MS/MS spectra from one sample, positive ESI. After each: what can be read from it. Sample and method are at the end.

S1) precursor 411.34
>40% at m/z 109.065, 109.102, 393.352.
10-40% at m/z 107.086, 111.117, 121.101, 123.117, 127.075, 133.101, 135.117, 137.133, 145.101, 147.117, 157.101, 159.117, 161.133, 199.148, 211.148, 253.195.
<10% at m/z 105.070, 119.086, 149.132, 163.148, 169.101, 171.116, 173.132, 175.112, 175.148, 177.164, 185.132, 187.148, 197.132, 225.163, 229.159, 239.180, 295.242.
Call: Small ions: 173.132 C13H17+, 161.133 C12H17+, 159.117 C12H15+, 157.101 C12H13+, 149.132 C11H17+, 147.117 C11H15+, 145.101 C11H13+, 137.133 C10H17+, 135.117 C10H15+, 133.101 C10H13+, 127.075 C7H11O2+, 123.117 C9H15+, 119.086 C9H11+, 111.117 C8H15+, 109.102 C8H13+, 109.065 C7H9O+, 107.086 C8H11+, 105.070 C8H9+. Eluted at 441 s.

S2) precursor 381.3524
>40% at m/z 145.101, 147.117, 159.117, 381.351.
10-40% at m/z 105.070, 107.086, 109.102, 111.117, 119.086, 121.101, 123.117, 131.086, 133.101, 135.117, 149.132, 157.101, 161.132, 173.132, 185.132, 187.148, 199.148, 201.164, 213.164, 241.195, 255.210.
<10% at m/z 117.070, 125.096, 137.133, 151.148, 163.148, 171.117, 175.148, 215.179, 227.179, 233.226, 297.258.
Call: Small ions: 173.132 C13H17+, 171.117 C13H15+, 163.148 C12H19+, 161.132 C12H17+, 159.117 C12H15+, 157.101 C12H13+, 151.148 C11H19+, 149.132 C11H17+, 147.117 C11H15+, 145.101 C11H13+, 137.133 C10H17+, 135.117 C10H15+, 133.101 C10H13+, 131.086 C10H11+, 125.096 C8H13O+, 123.117 C9H15+, 119.086 C9H11+, 117.070 C9H9+, 111.117 C8H15+, 109.102 C8H13+, 107.086 C8H11+, 105.070 C8H9+. Eluted at 442 s.

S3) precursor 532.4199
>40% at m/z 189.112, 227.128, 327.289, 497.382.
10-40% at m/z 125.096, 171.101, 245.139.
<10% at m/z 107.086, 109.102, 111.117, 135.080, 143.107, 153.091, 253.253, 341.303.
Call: Small ions: 125.096 C8H13O+, 109.102 C8H13+. Eluted at 443 s.

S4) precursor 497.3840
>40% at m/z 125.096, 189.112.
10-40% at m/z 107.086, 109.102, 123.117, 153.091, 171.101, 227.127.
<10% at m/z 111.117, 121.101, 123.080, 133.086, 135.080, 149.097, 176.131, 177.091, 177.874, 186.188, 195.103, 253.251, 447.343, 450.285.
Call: Small ions: 135.080 C9H11O+, 125.096 C8H13O+, 123.117 C9H15+, 109.102 C8H13+, 107.086 C8H11+. Eluted at 443 s.

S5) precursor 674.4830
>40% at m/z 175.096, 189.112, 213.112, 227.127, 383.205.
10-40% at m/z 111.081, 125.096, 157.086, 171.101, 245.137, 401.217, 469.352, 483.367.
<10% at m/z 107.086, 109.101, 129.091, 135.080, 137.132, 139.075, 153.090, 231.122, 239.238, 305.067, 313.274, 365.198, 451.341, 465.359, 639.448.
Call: Small ions: 157.086 C8H13O3+, 125.096 C8H13O+, 111.081 C7H11O+, 109.101 C8H13+. Eluted at 445 s.

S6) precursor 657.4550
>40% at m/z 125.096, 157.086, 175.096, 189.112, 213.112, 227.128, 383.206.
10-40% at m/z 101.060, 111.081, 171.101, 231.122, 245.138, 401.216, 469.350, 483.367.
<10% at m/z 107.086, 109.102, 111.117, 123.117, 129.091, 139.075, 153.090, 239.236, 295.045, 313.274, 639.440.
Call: Small ions: 171.101 C9H15O3+, 157.086 C8H13O3+, 125.096 C8H13O+, 111.081 C7H11O+, 109.102 C8H13+, 107.086 C8H11+, 101.060 C5H9O2+. Eluted at 446 s.

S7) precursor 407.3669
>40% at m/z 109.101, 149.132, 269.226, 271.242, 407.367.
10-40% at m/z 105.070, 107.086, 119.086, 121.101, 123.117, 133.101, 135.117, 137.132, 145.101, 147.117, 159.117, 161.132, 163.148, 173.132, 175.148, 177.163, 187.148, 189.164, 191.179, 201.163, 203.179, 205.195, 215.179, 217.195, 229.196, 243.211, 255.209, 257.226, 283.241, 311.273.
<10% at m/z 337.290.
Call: Small ions: 173.132 C13H17+, 163.148 C12H19+, 161.132 C12H17+, 159.117 C12H15+, 149.132 C11H17+, 147.117 C11H15+, 145.101 C11H13+, 137.132 C10H17+, 135.117 C10H15+, 133.101 C10H13+, 123.117 C9H15+, 119.086 C9H11+, 109.101 C8H13+, 107.086 C8H11+, 105.070 C8H9+. Eluted at 448 s.

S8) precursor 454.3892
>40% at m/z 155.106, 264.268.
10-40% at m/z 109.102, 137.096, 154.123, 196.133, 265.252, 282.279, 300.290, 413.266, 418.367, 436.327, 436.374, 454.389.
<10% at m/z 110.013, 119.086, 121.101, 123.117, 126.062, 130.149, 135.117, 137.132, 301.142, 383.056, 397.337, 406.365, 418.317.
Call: Small ions: 155.106 C9H15O2+, 154.123 C9H16NO+, 135.117 C10H15+, 119.086 C9H11+, 109.102 C8H13+. Eluted at 448 s.

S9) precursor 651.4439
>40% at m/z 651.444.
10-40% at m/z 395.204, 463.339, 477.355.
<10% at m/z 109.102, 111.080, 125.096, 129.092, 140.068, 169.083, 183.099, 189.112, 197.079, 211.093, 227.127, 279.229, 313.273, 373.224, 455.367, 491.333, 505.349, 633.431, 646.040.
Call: Small ions: 125.096 C8H13O+, 111.080 C7H11O+, 109.102 C8H13+. Eluted at 449 s.

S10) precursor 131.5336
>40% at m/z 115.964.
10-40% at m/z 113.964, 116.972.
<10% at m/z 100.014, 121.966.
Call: Reads as inorganic or metal-containing ion. Confidence 0.80. Eluted at 450 s.

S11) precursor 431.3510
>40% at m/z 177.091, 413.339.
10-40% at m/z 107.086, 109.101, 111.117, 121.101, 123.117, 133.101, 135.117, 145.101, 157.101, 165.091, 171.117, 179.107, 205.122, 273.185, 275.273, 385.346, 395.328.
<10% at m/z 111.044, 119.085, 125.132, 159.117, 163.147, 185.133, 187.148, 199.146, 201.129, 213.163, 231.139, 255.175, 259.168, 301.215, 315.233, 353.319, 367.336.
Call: Small ions: 171.117 C13H15+, 159.117 C12H15+, 157.101 C12H13+, 145.101 C11H13+, 135.117 C10H15+, 133.101 C10H13+, 125.132 C9H17+, 123.117 C9H15+, 119.085 C9H11+, 111.117 C8H15+, 111.044 C6H7O2+, 109.101 C8H13+, 107.086 C8H11+. Eluted at 450 s.

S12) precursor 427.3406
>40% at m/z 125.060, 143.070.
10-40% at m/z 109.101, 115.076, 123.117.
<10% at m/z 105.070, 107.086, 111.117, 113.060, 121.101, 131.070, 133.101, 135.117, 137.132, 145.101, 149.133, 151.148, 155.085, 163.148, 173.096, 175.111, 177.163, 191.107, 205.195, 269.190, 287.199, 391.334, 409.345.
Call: Small ions: 143.070 C7H11O3+, 137.132 C10H17+, 125.060 C7H9O2+, 123.117 C9H15+, 115.076 C6H11O2+, 111.117 C8H15+, 109.101 C8H13+. Eluted at 451 s.

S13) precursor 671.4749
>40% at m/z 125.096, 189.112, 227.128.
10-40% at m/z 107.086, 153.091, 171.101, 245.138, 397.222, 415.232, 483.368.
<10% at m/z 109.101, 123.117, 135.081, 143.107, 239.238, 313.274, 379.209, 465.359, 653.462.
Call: Small ions: 171.101 C9H15O3+, 135.081 C9H11O+, 125.096 C8H13O+, 109.101 C8H13+, 107.086 C8H11+. Eluted at 453 s.

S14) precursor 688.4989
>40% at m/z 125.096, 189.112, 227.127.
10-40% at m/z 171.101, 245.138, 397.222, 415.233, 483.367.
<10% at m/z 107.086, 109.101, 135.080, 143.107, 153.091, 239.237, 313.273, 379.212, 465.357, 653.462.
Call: Small ions: 125.096 C8H13O+, 107.086 C8H11+. Eluted at 453 s.

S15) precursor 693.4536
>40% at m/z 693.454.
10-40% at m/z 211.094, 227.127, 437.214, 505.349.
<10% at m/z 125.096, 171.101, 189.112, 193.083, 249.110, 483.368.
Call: Small ions: 125.096 C8H13O+. Eluted at 453 s.

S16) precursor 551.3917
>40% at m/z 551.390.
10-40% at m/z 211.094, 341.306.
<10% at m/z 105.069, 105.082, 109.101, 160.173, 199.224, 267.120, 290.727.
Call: Unknown. Eluted at 454 s.

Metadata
The study covers: Homo sapiens, Felis catus
MS platform: qExactive
This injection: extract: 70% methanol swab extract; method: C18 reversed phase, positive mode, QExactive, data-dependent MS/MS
Project: Fermentation Festival Samples GNPS
Keywords: Fermentation
MassIVE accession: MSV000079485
